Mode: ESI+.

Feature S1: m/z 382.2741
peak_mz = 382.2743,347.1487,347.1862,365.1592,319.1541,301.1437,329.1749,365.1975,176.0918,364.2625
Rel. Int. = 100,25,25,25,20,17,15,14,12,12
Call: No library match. No formula scored well. Retention time: 403 s.

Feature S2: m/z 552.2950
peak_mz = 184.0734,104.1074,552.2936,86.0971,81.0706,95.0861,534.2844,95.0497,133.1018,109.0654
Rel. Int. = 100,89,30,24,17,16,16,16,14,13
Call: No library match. Tentative formulas, best first: C32H42NO7+, score 0.88. Assuming C32H42NO7+: main product ions: 109.0654 C7H9O+, 104.1074 C5H14NO+, 95.0861 C7H11+, 95.0497 C6H7O+, 86.0971 C5H12N+, 81.0706 C6H9+. Retention time: 407 s.

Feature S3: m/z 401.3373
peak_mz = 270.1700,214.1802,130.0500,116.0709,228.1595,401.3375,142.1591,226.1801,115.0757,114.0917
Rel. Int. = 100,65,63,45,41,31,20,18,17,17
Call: Likely formula C22H44N2O4 ([M+H]+, ion C22H45N2O4+). This scan alone may not settle the call. Confidence 0.91. Retention time: 479 s.
Peaks:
  m/z 401.3375 C22H45N2O4+ precursor
  m/z 228.1595 C12H22NO3+
  m/z 226.1801 C13H24NO2+
  m/z 214.1802 C12H24NO2+
  m/z 142.1591 C9H20N+
  m/z 130.0500 C5H8NO3+
  m/z 116.0709 C5H10NO2+
  m/z 115.0757 C6H11O2+
  m/z 114.0917 C6H12NO+

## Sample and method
Source given for the study: environmental samples
Acquired on: Q Exactive
Preparation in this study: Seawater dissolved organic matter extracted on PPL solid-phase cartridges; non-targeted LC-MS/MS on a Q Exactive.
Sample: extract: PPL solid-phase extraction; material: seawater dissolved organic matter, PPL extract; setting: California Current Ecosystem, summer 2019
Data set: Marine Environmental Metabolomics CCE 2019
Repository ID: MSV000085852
